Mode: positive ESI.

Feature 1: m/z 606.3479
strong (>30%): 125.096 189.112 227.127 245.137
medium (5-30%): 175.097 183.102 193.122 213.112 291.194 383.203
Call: Fragments with one fitting formula: 125.096 C8H13O+. RT 4.7 min.

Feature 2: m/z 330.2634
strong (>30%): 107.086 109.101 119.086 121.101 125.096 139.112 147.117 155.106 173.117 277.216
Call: Fragments with one fitting formula: 125.096 C8H13O+, 119.086 C9H11+, 109.101 C8H13+, 107.086 C8H11+. RT 4.7 min.

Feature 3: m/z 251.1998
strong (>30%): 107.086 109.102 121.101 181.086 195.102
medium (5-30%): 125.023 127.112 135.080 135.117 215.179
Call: Fragments with one fitting formula: 135.117 C10H15+, 135.080 C9H11O+, 127.112 C8H15O+, 109.102 C8H13+, 107.086 C8H11+. RT 4.7 min.

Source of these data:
Listed for the study as a whole: Homo sapiens, Felis catus
MS platform: qExactive
Study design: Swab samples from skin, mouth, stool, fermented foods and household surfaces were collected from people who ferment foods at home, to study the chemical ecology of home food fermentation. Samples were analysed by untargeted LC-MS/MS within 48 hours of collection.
Extract: 70% methanol swab extract
Method: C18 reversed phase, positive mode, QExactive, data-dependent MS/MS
Project: Fermentation Festival Samples GNPS
MassIVE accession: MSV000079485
